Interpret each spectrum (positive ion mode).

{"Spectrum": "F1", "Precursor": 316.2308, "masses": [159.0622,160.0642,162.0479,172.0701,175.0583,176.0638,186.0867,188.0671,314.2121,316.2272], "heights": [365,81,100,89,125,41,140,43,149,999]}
Best ion formula, uncertain: C20H30NO2+. This scan alone may not settle the call. Observed at 5.2 min.

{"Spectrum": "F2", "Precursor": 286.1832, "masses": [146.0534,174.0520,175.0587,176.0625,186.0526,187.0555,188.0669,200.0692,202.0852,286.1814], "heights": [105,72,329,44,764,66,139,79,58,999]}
Reads as calcium adduct ion (CaC15H29NNa+). Observed at 4.9 min.

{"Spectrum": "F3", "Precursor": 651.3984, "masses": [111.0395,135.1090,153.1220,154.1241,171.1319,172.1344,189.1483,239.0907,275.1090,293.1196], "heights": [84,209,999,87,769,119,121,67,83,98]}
Best ion formula, uncertain: C32H59O13+. This scan alone may not settle the call. Much of the strong signal is not assigned to this ion. Observed at 4.9 min.

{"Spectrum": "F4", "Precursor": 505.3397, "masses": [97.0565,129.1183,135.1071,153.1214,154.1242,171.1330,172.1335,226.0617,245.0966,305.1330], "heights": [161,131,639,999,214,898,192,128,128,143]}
Best ion formula, uncertain: C26H49O9+. This scan alone may not settle the call. Much of the strong signal is not assigned to this ion. Observed at 4.9 min.

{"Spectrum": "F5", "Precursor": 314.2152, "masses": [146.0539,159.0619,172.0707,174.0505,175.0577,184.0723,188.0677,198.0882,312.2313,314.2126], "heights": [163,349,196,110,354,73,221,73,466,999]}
Best ion formula, uncertain: C20H28NO2+. This scan alone may not settle the call. Much of the strong signal is not assigned to this ion. Observed at 5.0 min.

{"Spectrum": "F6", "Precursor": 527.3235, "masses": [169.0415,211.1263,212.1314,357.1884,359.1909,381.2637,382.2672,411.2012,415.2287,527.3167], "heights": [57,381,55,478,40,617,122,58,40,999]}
[M+Na]+ of C26H48O9; probably Rha-C10-C10, CCCCCCCC(CC(=O)O)OC(=O)CC(CCCCCCC)OC1OC(C)C(O)C(O)C1O or a near isomer. Likely class: Fatty Acyls. Observed at 5.2 min.
Peaks: m/z 527.3167 C26H48NaO9+ precursor; m/z 411.2012 C19H32NaO8+
Structure candidates for C26H48O9 [M+Na]+, most likely first: 0.78 Rha-C10-C10, CCCCCCCC(CC(=O)O)OC(=O)CC(CCCCCCC)OC1OC(C)C(O)C(O)C1O; 0.22 other

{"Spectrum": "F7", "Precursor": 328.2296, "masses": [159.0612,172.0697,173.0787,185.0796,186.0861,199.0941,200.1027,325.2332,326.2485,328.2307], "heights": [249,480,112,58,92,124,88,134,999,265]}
Best ion formula, uncertain: C21H30NO2+. This scan alone may not settle the call. Much of the strong signal is not assigned to this ion. Observed at 5.1 min.

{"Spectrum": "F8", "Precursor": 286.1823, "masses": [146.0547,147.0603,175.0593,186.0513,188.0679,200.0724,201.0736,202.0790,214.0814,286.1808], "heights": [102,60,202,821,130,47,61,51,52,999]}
Reads as calcium adduct ion (CaC15H29NNa+). Observed at 5.1 min.

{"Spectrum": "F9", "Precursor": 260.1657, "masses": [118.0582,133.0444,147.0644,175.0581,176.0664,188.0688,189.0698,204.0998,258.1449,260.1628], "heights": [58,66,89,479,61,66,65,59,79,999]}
Best ion formula, uncertain: C16H22NO2+. Observed at 5.0 min.

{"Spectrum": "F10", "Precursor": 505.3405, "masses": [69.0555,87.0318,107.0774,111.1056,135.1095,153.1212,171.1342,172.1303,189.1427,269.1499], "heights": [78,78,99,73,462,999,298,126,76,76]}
Best ion formula, uncertain: C26H49O9+. This scan alone may not settle the call. Much of the strong signal is not assigned to this ion. Observed at 5.0 min.

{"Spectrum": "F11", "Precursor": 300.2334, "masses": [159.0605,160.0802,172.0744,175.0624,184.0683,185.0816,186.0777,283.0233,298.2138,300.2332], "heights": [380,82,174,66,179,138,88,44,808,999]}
Best ion formula, uncertain: C20H30NO+. This scan alone may not settle the call. Observed at 5.2 min.

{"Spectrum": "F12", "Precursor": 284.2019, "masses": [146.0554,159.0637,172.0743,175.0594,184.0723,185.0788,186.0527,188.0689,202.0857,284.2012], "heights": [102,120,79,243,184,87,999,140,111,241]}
Best ion formula, uncertain: C19H26NO+. This scan alone may not settle the call. Much of the strong signal is not assigned to this ion. Observed at 4.8 min.

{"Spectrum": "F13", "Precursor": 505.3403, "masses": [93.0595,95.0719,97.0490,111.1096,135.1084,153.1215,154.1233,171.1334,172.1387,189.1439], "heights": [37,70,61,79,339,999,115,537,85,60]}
Best ion formula, uncertain: C26H49O9+. This scan alone may not settle the call. Much of the strong signal is not assigned to this ion. Observed at 5.1 min.

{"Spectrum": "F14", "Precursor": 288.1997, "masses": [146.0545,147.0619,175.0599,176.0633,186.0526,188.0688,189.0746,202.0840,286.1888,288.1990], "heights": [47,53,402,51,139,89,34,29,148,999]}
Reads as magnesium adduct ion (MgC14H29N2ONa+). Observed at 4.8 min.

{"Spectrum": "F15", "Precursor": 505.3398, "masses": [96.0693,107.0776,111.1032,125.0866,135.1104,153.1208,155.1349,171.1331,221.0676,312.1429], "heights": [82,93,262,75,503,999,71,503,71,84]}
Best ion formula, uncertain: C26H49O9+. This scan alone may not settle the call. Much of the strong signal is not assigned to this ion. Observed at 4.9 min.

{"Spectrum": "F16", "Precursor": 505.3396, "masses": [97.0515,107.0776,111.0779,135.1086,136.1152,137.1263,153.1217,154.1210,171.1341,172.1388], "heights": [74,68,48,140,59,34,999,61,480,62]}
Best ion formula, uncertain: C26H49O9+. This scan alone may not settle the call. Much of the strong signal is not assigned to this ion. Observed at 5.1 min.

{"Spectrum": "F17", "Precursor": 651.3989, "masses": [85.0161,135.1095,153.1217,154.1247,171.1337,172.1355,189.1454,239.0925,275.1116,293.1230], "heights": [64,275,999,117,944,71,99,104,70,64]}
Best ion formula, uncertain: C32H59O13+. This scan alone may not settle the call. Much of the strong signal is not assigned to this ion. Observed at 5.0 min.

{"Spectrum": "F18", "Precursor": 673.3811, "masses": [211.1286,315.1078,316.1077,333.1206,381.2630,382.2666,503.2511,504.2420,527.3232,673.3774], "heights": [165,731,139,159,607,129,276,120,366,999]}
[M+Na]+ of C32H58O13; a weak lead is Rha-Rha-C10-C10, CCCCCCCC(CC(=O)O)OC(=O)CC(CCCCCCC)OC1OC(C)C(O)C(O)C1OC1OC(C)C(O)C(O)C1O or something close to it. Likely class: Fatty Acyls. Observed at 4.8 min.
Peaks: m/z 673.3774 C32H58NaO13+ precursor; m/z 333.1206 C14H21O9+; m/z 211.1286 C10H20NaO3+
Structure candidates for C32H58O13 [M+Na]+, most likely first: 0.62 Rha-Rha-C10-C10, CCCCCCCC(CC(=O)O)OC(=O)CC(CCCCCCC)OC1OC(C)C(O)C(O)C1OC1OC(C)C(O)C(O)C1O; 0.06 CCCCCCCC(CC(=O)O)OC(=O)CC(CCCCCCC)OC1OC(C)C(O)C(OC2OC(C)C(O)C(O)C2O)C1O; 0.05 CCCCCCCC(CC(=O)O)OC(=O)CC(CCCCCCC)OC1(OC2OC(C)C(O)C(O)C2O)COC(C)C(O)C1O; 0.04 CCCCCC(C)C(CC(=O)O)OC(=O)CC(OC1OC(C)C(O)C(O)C1OC1OC(C)C(O)C(O)C1O)C(C)CCCCC; 0.23 other

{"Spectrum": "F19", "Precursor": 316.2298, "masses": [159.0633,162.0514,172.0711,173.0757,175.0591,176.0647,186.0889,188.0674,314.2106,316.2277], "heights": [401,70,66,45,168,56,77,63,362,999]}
Best ion formula, uncertain: C20H30NO2+. This scan alone may not settle the call. Observed at 5.1 min.

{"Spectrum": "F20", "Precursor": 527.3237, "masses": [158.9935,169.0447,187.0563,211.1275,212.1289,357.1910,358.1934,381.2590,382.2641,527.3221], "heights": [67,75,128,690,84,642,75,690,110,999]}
Composition C26H48NaO9+; not identified further. Likely class: Fatty Acyls. Observed at 5.2 min.
Peaks: m/z 527.3221 C26H48NaO9+ precursor; m/z 381.2590 C20H38NaO5+; m/z 158.9935 C5H3O6+

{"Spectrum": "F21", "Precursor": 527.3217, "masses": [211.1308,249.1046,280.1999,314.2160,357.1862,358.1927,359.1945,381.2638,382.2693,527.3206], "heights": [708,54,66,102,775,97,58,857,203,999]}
[M+Na]+ of C26H48O9; probably Rha-C10-C10, CCCCCCCC(CC(=O)O)OC(=O)CC(CCCCCCC)OC1OC(C)C(O)C(O)C1O or a near isomer. Likely class: Fatty Acyls. Observed at 5.0 min.
Peaks: m/z 527.3206 C26H48NaO9+ precursor; m/z 357.1862 C16H30NaO7+
Structure candidates for C26H48O9 [M+Na]+, most likely first: 0.78 Rha-C10-C10, CCCCCCCC(CC(=O)O)OC(=O)CC(CCCCCCC)OC1OC(C)C(O)C(O)C1O; 0.22 other

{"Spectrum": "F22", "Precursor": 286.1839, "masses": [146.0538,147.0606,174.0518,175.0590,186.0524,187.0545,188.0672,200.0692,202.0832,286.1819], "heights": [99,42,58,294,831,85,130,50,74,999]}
Best ion formula, uncertain: C18H24NO2+. This scan alone may not settle the call. Much of the strong signal is not assigned to this ion. Observed at 4.9 min.

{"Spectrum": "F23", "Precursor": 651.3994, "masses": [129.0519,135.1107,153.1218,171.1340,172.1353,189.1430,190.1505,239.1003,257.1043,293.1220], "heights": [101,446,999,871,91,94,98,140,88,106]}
Best ion formula, uncertain: C32H59O13+. This scan alone may not settle the call. Much of the strong signal is not assigned to this ion. Observed at 4.8 min.

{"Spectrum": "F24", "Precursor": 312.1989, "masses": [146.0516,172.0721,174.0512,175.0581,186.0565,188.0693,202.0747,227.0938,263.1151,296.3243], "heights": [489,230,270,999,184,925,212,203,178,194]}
Best ion formula, uncertain: C20H26NO2+. This scan alone may not settle the call. Much of the strong signal is not assigned to this ion. Observed at 5.2 min.

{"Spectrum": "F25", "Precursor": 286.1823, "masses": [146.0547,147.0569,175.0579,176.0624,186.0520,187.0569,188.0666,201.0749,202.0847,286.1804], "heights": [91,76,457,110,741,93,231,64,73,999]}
Reads as calcium adduct ion (CaC15H29NNa+). Observed at 5.1 min.

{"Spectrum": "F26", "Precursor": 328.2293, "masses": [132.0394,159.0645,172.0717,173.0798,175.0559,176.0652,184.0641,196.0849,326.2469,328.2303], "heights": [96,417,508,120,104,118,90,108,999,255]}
Best ion formula, uncertain: C21H30NO2+. This scan alone may not settle the call. Much of the strong signal is not assigned to this ion. Observed at 5.0 min.

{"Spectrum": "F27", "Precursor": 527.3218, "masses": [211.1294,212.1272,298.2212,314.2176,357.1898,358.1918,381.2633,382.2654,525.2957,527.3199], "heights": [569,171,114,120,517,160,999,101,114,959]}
[M+Na]+ of C26H48O9; probably Rha-C10-C10, CCCCCCCC(CC(=O)O)OC(=O)CC(CCCCCCC)OC1OC(C)C(O)C(O)C1O or a near isomer. Likely class: Fatty Acyls. Observed at 5.0 min.
Peaks: m/z 527.3199 C26H48NaO9+ precursor; m/z 211.1294 C10H20NaO3+
Structure candidates for C26H48O9 [M+Na]+, most likely first: 0.75 Rha-C10-C10, CCCCCCCC(CC(=O)O)OC(=O)CC(CCCCCCC)OC1OC(C)C(O)C(O)C1O; 0.25 other

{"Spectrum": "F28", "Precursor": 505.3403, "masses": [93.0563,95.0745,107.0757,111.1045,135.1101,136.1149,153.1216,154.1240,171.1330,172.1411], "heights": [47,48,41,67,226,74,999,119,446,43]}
Best ion formula, uncertain: C26H49O9+. This scan alone may not settle the call. Much of the strong signal is not assigned to this ion. Observed at 5.2 min.

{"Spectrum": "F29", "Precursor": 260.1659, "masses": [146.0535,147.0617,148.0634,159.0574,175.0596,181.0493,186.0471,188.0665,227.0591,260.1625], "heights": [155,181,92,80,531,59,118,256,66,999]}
Best ion formula, uncertain: C16H22NO2+. Much of the strong signal is not assigned to this ion. Observed at 5.2 min.

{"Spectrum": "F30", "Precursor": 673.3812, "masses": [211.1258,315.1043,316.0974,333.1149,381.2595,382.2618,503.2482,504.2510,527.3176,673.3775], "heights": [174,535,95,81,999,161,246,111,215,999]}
[M+Na]+ of C32H58O13; a weak lead is Rha-Rha-C10-C10, CCCCCCCC(CC(=O)O)OC(=O)CC(CCCCCCC)OC1OC(C)C(O)C(O)C1OC1OC(C)C(O)C(O)C1O or something close to it. Likely class: Fatty Acyls. Observed at 4.9 min.
Peaks: m/z 673.3775 C32H58NaO13+ precursor; m/z 527.3176 C26H48NaO9+
Structure candidates for C32H58O13 [M+Na]+, most likely first: 0.62 Rha-Rha-C10-C10, CCCCCCCC(CC(=O)O)OC(=O)CC(CCCCCCC)OC1OC(C)C(O)C(O)C1OC1OC(C)C(O)C(O)C1O; 0.06 CCCCCCCC(CC(=O)O)OC(=O)CC(CCCCCCC)OC1OC(C)C(O)C(OC2OC(C)C(O)C(O)C2O)C1O; 0.05 CCCCCCCC(CC(=O)O)OC(=O)CC(CCCCCCC)OC1(OC2OC(C)C(O)C(O)C2O)COC(C)C(O)C1O; 0.04 CCCCCC(C)C(CC(=O)O)OC(=O)CC(OC1OC(C)C(O)C(O)C1OC1OC(C)C(O)C(O)C1O)C(C)CCCCC; 0.23 other

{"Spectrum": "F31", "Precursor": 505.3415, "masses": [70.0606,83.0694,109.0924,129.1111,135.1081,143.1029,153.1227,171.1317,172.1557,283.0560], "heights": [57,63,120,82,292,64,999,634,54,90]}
Composition C26H49O9+; not identified further. This scan alone may not settle the call. Much of the strong signal is not assigned to this ion. Observed at 4.9 min.

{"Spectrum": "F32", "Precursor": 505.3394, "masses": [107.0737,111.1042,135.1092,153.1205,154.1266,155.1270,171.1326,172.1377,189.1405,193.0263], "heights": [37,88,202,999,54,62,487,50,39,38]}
Best ion formula, uncertain: C26H49O9+. This scan alone may not settle the call. Much of the strong signal is not assigned to this ion. Observed at 5.0 min.

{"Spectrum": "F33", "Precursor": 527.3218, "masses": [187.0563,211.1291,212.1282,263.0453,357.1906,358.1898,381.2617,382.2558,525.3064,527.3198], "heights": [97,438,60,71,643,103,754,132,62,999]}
[M+Na]+ of C26H48O9; probably Rha-C10-C10, CCCCCCCC(CC(=O)O)OC(=O)CC(CCCCCCC)OC1OC(C)C(O)C(O)C1O or a near isomer. Likely class: Fatty Acyls. Observed at 5.1 min.
Peaks: m/z 527.3198 C26H48NaO9+ precursor; m/z 381.2617 C20H38NaO5+; m/z 211.1291 C10H20NaO3+
Structure candidates for C26H48O9 [M+Na]+, most likely first: 0.76 Rha-C10-C10, CCCCCCCC(CC(=O)O)OC(=O)CC(CCCCCCC)OC1OC(C)C(O)C(O)C1O; 0.24 other

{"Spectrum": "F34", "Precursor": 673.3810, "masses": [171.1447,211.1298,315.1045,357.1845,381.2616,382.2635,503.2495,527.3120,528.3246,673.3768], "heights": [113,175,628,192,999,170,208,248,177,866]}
Best ion formula, uncertain: C32H58NaO13+. Observed at 5.0 min.
Peaks: m/z 673.3768 C32H58NaO13+ precursor; m/z 527.3120 C24H47O12+; m/z 211.1298 C10H20NaO3+
Structure candidates for C32H58O13 [M+Na]+, most likely first: 0.38 Rha-Rha-C10-C10, CCCCCCCC(CC(=O)O)OC(=O)CC(CCCCCCC)OC1OC(C)C(O)C(O)C1OC1OC(C)C(O)C(O)C1O; 0.03 CCCCCCCC(CC(=O)O)OC(=O)CC(CCCCCCC)OC1OC(C)C(O)C(OC2OC(C)C(O)C(O)C2O)C1O; 0.59 other

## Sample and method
Species: Pseudomonas aeruginosa
Acquired on: microTOF LC
Preparation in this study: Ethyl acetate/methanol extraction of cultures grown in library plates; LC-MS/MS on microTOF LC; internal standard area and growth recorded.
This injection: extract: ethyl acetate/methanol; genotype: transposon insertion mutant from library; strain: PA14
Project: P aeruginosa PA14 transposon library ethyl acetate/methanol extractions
Keywords: proteomics
